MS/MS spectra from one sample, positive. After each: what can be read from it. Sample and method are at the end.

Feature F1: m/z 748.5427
[83.0859, 36] [87.0443, 109](C4H7O2+) [89.0598, 363](C4H9O2+) [97.0646, 40] [99.0806, 99](C6H11O+) [101.0599, 269](C5H9O2+) [101.0961, 46](C6H13O+) [103.0754, 1000](C5H11O2+) [115.0754, 362](C6H11O2+) [117.0911, 541](C6H13O2+) [133.0860, 135](C6H13O3+) [147.1021, 174](C7H15O3+) [159.1020, 33] [161.1179, 352](C8H17O3+) [173.1175, 106](C9H17O3+) [175.1335, 228](C9H19O3+) [191.1285, 41](C9H19O4+) [205.1439, 35] [219.1596, 140](C11H23O4+) [301.3327, 35] [447.3470, 107] [598.2750, 32] [727.5405, 30]
Interpretation: C36H78NO14+; most likely C36H74O14 as [M+NH4]+. No structure assigned. Likely class: Organooxygen compounds. RT 8.9 min.

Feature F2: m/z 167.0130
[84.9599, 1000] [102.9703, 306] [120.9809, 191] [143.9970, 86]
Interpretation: Reads as inorganic or metal-containing ion. RT 8.9 min.

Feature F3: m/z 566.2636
[79.0546, 164](C6H7+) [81.0702, 206](C6H9+) [91.0544, 446](C7H7+) [93.0701, 224](C7H9+) [95.0857, 157](C7H11+) [99.0805, 110](C6H11O+) [105.0700, 344](C8H9+) [107.0856, 171](C8H11+) [117.0700, 97](C9H9+) [119.0858, 395](C9H11+) [121.1013, 413](C9H13+) [129.0700, 111](C10H9+) [131.0858, 425](C10H11+) [133.1014, 843](C10H13+) [135.1171, 243](C10H15+) [143.0860, 93](C11H11+) [145.1015, 351](C11H13+) [147.1171, 663](C11H15+) [149.0962, 111](C10H13O+) [157.1014, 175](C12H13+) [171.1170, 364](C13H15+) [185.1329, 113](C14H17+) [189.1639, 130](C14H21+) [203.1804, 185](C15H23+) [213.1642, 1000](C16H21+) [231.1748, 886](C16H23O+) [305.2113, 90](C19H29O3+) [323.2232, 268](C19H31O4+)
Interpretation: A weak lead: SQMG 16:4, C25H40O11S, [M+NH4]+. RT 8.8 min.

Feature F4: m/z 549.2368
[79.0545, 50](C6H7+) [81.0702, 64](C6H9+) [91.0543, 106](C7H7+) [93.0701, 69](C7H9+) [99.0806, 81](C6H11O+) [105.0701, 83](C8H9+) [107.0857, 56](C8H11+) [119.0858, 129](C9H11+) [121.1013, 186](C9H13+) [127.0391, 50](C6H7O3+) [131.0857, 148](C10H11+) [133.1014, 467](C10H13+) [135.1170, 138](C10H15+) [145.1013, 119](C11H13+) [147.1171, 334](C11H15+) [149.0965, 59](C10H13O+) [157.1014, 81](C12H13+) [171.1170, 146](C13H15+) [185.1326, 50](C14H17+) [189.1639, 60](C14H21+) [191.0013, 72](C6H7O5S+) [203.1432, 51](C14H19O+) [203.1799, 125](C15H23+) [213.1642, 688](C16H21+) [231.1747, 1000](C16H23O+) [305.2110, 104](C19H29O3+) [323.2220, 618](C19H31O4+) [531.2232, 48]
Interpretation: A weak lead: SQMG 16:4, C25H40O11S, [M+H]+. RT 8.7 min.

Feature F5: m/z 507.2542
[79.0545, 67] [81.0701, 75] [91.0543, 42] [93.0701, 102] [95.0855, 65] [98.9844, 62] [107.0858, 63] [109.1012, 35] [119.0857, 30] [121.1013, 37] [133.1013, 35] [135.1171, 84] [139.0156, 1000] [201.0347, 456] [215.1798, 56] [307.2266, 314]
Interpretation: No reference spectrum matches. No formula scored well. Fragments with one fitting formula: 135.1171 C10H15+, 107.0858 C8H11+, 95.0855 C7H11+, 93.0701 C7H9+, 81.0701 C6H9+, 79.0545 C6H7+. RT 9.0 min.

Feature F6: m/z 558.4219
[87.0443, 32] [89.0598, 88](C4H9O2+) [99.0808, 67](C6H11O+) [101.0962, 60](C6H13O+) [103.0755, 32] [115.0755, 149](C6H11O2+) [117.0912, 1000](C6H13O2+) [131.0705, 332](C6H11O3+) [133.0860, 73](C6H13O3+) [145.0861, 76](C7H13O3+) [171.1384, 34] [175.1330, 413](C9H19O3+) [233.1754, 149](C12H25O4+) [291.2169, 48](C15H31O5+) [447.3462, 114] [541.3936, 33]
Interpretation: Tentatively PPG (9), CC(O)COC(C)COC(C)COC(C)COC(C)COC(C)COC(C)COC(C)COC(C)CO (C27H56O10, [M+NH4]+). Likely class: Organooxygen compounds. RT 8.5 min.
Ranked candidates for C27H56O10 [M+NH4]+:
  PPG (9), CC(O)COC(C)COC(C)COC(C)COC(C)COC(C)COC(C)COC(C)COC(C)CO, p=0.65
  other, p=0.35

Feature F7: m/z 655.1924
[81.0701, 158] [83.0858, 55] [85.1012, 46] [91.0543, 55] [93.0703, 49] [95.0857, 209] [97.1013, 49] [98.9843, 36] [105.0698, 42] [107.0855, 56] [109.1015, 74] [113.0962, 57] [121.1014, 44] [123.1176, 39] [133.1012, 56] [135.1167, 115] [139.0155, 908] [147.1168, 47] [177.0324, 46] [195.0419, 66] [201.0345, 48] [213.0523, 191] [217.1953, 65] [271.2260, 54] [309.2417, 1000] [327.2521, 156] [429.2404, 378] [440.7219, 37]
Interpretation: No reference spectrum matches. No formula scored well. Fragments with one fitting formula: 135.1167 C10H15+, 133.1012 C10H13+, 113.0962 C7H13O+, 109.1015 C8H13+, 107.0855 C8H11+, 95.0857 C7H11+, 91.0543 C7H7+, 83.0858 C6H11+, 81.0701 C6H9+. RT 9.2 min.

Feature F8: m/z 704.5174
[87.0440, 66](C4H7O2+) [89.0598, 1000](C4H9O2+) [101.0600, 151](C5H9O2+) [103.0754, 621](C5H11O2+) [115.0754, 68](C6H11O2+) [117.0912, 221](C6H13O2+) [131.0701, 109](C6H11O3+) [133.0862, 418](C6H13O3+) [139.0156, 53] [140.0686, 34] [147.1016, 457](C7H15O3+) [161.1172, 199](C8H17O3+) [175.1323, 51](C9H19O3+) [177.1124, 135](C8H17O4+) [341.0475, 37] [447.3464, 118] [448.3472, 49] [480.8970, 31] [585.1656, 54] [586.1701, 55]
Interpretation: C34H74NO13+; most likely C34H70O13 as [M+NH4]+. No structure assigned. Likely class: Organooxygen compounds. RT 9.1 min.

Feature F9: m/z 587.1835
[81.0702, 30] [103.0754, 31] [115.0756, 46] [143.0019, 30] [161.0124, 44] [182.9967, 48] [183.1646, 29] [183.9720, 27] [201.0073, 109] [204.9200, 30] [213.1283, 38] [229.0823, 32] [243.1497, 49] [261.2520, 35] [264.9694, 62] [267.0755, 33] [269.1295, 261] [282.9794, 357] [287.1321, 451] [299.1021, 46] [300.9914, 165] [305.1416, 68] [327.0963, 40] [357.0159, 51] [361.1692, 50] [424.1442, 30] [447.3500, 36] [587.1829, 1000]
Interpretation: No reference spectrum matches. No formula scored well. Fragments with one fitting formula: 115.0756 C6H11O2+, 103.0754 C5H11O2+, 81.0702 C6H9+. RT 8.5 min.

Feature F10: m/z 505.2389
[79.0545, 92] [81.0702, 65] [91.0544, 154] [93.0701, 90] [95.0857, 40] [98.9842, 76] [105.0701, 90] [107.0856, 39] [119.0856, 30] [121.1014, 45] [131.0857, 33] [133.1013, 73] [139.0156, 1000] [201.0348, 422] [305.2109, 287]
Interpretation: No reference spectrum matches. No formula scored well. Fragments with one fitting formula: 133.1013 C10H13+, 105.0701 C8H9+, 93.0701 C7H9+, 91.0544 C7H7+, 81.0702 C6H9+, 79.0545 C6H7+. RT 8.5 min.

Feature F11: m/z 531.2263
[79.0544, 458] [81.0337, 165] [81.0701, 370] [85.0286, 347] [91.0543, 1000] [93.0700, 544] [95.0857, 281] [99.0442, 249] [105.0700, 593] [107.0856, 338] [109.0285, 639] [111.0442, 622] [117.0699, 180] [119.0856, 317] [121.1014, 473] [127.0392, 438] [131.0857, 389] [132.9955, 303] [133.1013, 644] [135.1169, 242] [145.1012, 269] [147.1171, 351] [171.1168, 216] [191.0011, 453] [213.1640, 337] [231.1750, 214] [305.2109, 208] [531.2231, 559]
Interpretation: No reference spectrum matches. Ranked ion formulas (unconfirmed): C25H39O10S+ (score 0.72, explains 100%). Top candidate: [M+H]+ of C25H38O10S. Assuming C25H39O10S+: main product ions: 305.2109 C19H29O3+, 231.1750 C16H23O+, 213.1640 C16H21+, 191.0011 C6H7O5S+, 171.1168 C13H15+, 147.1171 C11H15+, 145.1012 C11H13+, 135.1169 C10H15+, 133.1013 C10H13+, 132.9955 C4H5O3S+, 131.0857 C10H11+, 127.0392 C6H7O3+, 121.1014 C9H13+, 119.0856 C9H11+, 117.0699 C9H9+, 111.0442 C6H7O2+, 109.0285 C6H5O2+, 107.0856 C8H11+, 105.0700 C8H9+, 99.0442 C5H7O2+, 95.0857 C7H11+, 93.0700 C7H9+, 91.0543 C7H7+, 85.0286 C4H5O2+, 81.0701 C6H9+, 81.0337 C5H5O+, 79.0544 C6H7+. RT 8.4 min.

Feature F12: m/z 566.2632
[79.0545, 173](C6H7+) [81.0702, 236](C6H9+) [91.0544, 366](C7H7+) [93.0701, 273](C7H9+) [95.0857, 160](C7H11+) [99.0806, 92](C6H11O+) [105.0701, 313](C8H9+) [107.0857, 188](C8H11+) [117.0701, 123](C9H9+) [119.0857, 338](C9H11+) [121.1013, 469](C9H13+) [129.0700, 89](C10H9+) [131.0857, 375](C10H11+) [133.1014, 797](C10H13+) [135.1169, 303](C10H15+) [143.0858, 106](C11H11+) [145.1014, 285](C11H13+) [147.1170, 644](C11H15+) [149.0966, 126](C10H13O+) [157.1015, 188](C12H13+) [171.1171, 383](C13H15+) [185.1325, 102](C14H17+) [189.1640, 120](C14H21+) [203.1797, 166](C15H23+) [213.1641, 1000](C16H21+) [231.1747, 734](C16H23O+) [305.2115, 146](C19H29O3+) [323.2222, 210](C19H31O4+)
Interpretation: A weak lead: SQMG 16:4, C25H40O11S, [M+NH4]+. RT 8.5 min.

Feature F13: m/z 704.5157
[87.0443, 46](C4H7O2+) [89.0598, 150](C4H9O2+) [97.0648, 77](C6H9O+) [99.0802, 73](C6H11O+) [101.0599, 249](C5H9O2+) [101.0960, 35] [103.0754, 840](C5H11O2+) [115.0756, 279](C6H11O2+) [117.0911, 1000](C6H13O2+) [147.1019, 94](C7H15O3+) [161.1176, 375](C8H17O3+) [175.1333, 295](C9H19O3+) [219.1589, 142](C11H23O4+) [277.2007, 34] [447.3434, 139] [448.3501, 32]
Interpretation: C34H74NO13+; most likely C34H70O13 as [M+NH4]+. No structure assigned. Likely class: Organooxygen compounds. RT 8.9 min.

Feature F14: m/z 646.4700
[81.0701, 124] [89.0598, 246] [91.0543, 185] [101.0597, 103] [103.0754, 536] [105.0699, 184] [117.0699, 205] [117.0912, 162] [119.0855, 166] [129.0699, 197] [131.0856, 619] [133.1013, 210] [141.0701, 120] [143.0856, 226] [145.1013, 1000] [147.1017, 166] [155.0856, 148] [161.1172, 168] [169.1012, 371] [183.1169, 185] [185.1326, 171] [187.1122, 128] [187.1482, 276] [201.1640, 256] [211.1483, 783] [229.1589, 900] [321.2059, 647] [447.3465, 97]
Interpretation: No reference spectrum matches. Ranked ion formulas (unconfirmed): C38H64NO7+ (score 0.20, explains 100%). Fragments with one fitting formula: 169.1012 C13H13+, 161.1172 C8H17O3+, 155.0856 C12H11+, 147.1017 C7H15O3+, 145.1013 C11H13+, 143.0856 C11H11+, 141.0701 C11H9+, 133.1013 C10H13+, 131.0856 C10H11+, 129.0699 C10H9+, 119.0855 C9H11+, 117.0912 C6H13O2+, 117.0699 C9H9+, 105.0699 C8H9+, 103.0754 C5H11O2+, 101.0597 C5H9O2+, 91.0543 C7H7+, 89.0598 C4H9O2+, 81.0701 C6H9+. RT 8.5 min.

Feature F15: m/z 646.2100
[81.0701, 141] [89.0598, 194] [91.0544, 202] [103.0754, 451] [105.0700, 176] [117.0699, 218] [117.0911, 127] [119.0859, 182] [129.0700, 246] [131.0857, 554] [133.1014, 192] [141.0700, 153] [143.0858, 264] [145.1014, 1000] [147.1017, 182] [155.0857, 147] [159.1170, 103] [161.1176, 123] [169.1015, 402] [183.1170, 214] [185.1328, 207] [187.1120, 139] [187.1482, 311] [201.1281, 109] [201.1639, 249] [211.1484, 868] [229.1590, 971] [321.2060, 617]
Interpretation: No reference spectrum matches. Ranked ion formulas (unconfirmed): C24H41NO17P+ (score 0.28, explains 100%); C26H36N3O16+ (score 0.11, explains 100%). Fragments with one fitting formula: 169.1015 C13H13+, 161.1176 C8H17O3+, 159.1170 C12H15+, 155.0857 C12H11+, 147.1017 C7H15O3+, 145.1014 C11H13+, 143.0858 C11H11+, 141.0700 C11H9+, 133.1014 C10H13+, 131.0857 C10H11+, 129.0700 C10H9+, 119.0859 C9H11+, 117.0911 C6H13O2+, 117.0699 C9H9+, 105.0700 C8H9+, 103.0754 C5H11O2+, 91.0544 C7H7+, 89.0598 C4H9O2+, 81.0701 C6H9+. RT 8.5 min.

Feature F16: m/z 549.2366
[81.0704, 48](C6H9+) [91.0543, 133](C7H7+) [93.0703, 51](C7H9+) [95.0856, 106](C7H11+) [99.0806, 50](C6H11O+) [105.0701, 116](C8H9+) [107.0855, 103](C8H11+) [109.0285, 125](C6H5O2+) [119.0853, 201](C9H11+) [121.1015, 241](C9H13+) [127.0394, 84](C6H7O3+) [129.0699, 45](C10H9+) [131.0855, 198](C10H11+) [133.1015, 524](C10H13+) [135.1169, 205](C10H15+) [143.0860, 48](C11H11+) [145.1013, 175](C11H13+) [147.1169, 434](C11H15+) [157.1017, 111](C12H13+) [171.1174, 168](C13H15+) [189.1638, 85](C14H21+) [191.0004, 47](C6H7O5S+) [203.1438, 49](C14H19O+) [203.1800, 128](C15H23+) [213.1644, 859](C16H21+) [231.1749, 1000](C16H23O+) [305.2092, 104] [323.2221, 643](C19H31O4+)
Interpretation: A weak lead: SQMG 16:4, C25H40O11S, [M+H]+. RT 8.8 min.

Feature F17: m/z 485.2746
[79.0545, 212](C6H7+) [81.0700, 351](C6H9+) [89.0597, 834](C4H9O2+) [91.0544, 534](C7H7+) [93.0701, 566](C7H9+) [95.0856, 212](C7H11+) [97.0650, 358](C6H9O+) [105.0699, 354](C8H9+) [107.0857, 389](C8H11+) [109.0649, 184](C7H9O+) [119.0858, 488](C9H11+) [121.1010, 624](C9H13+) [123.0811, 192](C8H11O+) [131.0857, 482](C10H11+) [133.0861, 574](C6H13O3+) [133.1012, 683](C10H13+) [135.1167, 197](C10H15+) [143.0853, 204](C11H11+) [145.1015, 490](C11H13+) [147.1170, 569](C11H15+) [157.1016, 410](C12H13+) [171.1175, 290](C13H15+) [213.1640, 501](C16H21+) [231.1752, 374](C16H23O+) [283.1750, 199](C12H27O7+) [283.2264, 188](C17H31O3+) [284.1788, 410] [455.2783, 1000]
Interpretation: The ion is C25H41O9+. This scan alone may not settle the call. RT 9.2 min.

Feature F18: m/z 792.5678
[75.0444, 70](C3H7O2+) [87.0441, 184](C4H7O2+) [89.0598, 946](C4H9O2+) [99.0809, 96](C6H11O+) [101.0599, 383](C5H9O2+) [103.0755, 1000](C5H11O2+) [113.9157, 44] [115.0756, 222](C6H11O2+) [117.0912, 329](C6H13O2+) [133.0860, 300](C6H13O3+) [147.1016, 596](C7H15O3+) [161.1177, 376](C8H17O3+) [173.1174, 50](C9H17O3+) [175.1347, 48] [205.1442, 110](C10H21O4+) [258.1667, 44] [263.1853, 52](C13H27O5+) [353.0291, 44] [447.3483, 258] [579.9203, 53] [644.1448, 56] [716.8951, 48] [763.0295, 53]
Interpretation: Ion formula probably C38H82NO15+. RT 8.9 min.

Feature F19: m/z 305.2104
[79.0545, 248](C6H7+) [81.0701, 213](C6H9+) [91.0543, 392](C7H7+) [93.0700, 288](C7H9+) [95.0856, 191](C7H11+) [105.0700, 585](C8H9+) [107.0856, 211](C8H11+) [109.1013, 65](C8H13+) [117.0699, 103](C9H9+) [119.0856, 187](C9H11+) [121.1012, 238](C9H13+) [129.0548, 168](C6H9O3+) [129.0695, 68](C10H9+) [131.0857, 226](C10H11+) [133.1012, 285](C10H13+) [135.1169, 153](C10H15+) [143.0858, 67](C11H11+) [145.1013, 197](C11H13+) [147.1169, 333](C11H15+) [157.1014, 115](C12H13+) [159.1171, 58](C12H15+) [171.1169, 189](C13H15+) [185.1325, 57](C14H17+) [187.1482, 72](C14H19+) [189.1640, 111](C14H21+) [213.1640, 452](C16H21+ (loss of C3H8O3)) [231.1744, 112](C16H23O+ (loss of C3H6O2)) [305.2102, 1000](C19H29O3+ (precursor))
Interpretation: A weak lead: MG 16:4, C19H30O4, [M+H-H2O]+. RT 9.2 min.

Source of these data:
Sample origin: Pseudo-nitzschia galaxiae
MS platform: Q-Exactive
Run details: extract: filtered (DOM); material: culture dissolved organic matter
Project: Pseudonitzschia Metabolomes
